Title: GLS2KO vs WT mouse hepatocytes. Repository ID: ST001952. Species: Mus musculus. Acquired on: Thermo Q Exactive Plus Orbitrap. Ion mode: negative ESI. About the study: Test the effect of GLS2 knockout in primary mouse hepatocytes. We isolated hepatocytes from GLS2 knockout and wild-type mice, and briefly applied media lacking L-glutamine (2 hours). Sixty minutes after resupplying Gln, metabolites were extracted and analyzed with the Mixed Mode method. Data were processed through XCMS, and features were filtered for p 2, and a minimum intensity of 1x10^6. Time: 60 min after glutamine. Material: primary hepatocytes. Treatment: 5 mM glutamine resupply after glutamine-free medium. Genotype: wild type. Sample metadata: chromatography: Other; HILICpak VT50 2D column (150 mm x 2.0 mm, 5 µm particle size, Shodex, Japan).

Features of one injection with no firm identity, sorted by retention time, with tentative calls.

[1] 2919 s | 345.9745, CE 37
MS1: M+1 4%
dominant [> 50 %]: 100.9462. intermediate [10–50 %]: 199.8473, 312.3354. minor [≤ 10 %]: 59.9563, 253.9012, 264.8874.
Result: Likely inorganic or metal-containing ion. Confidence 0.65.

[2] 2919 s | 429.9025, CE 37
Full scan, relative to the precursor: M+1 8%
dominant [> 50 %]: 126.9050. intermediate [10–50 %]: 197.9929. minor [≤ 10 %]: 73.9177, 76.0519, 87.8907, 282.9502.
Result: Likely inorganic or metal-containing ion. Confidence 0.65.

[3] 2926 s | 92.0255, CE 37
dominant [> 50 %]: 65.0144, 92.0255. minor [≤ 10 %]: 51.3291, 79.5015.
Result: C4H2N3-; most likely C4H3N3 as [M-H]-. No structure assigned. A better scan would help confirm this. Confidence 0.93.
Structure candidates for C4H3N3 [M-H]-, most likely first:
  2-(aminomethylidene)propanedinitrile, N#CC(C#N)=CN: 43%
  2-aminobut-2-enedinitrile, N#CC=C(N)C#N: 4%
  1H-pyrazole-4-carbonitrile, N#Cc1cn[nH]c1: 3%
  none of these: 50%
Annotated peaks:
  92.0255 C4H2N3- precursor
  65.0144 C3HN2- (loss of HCN)
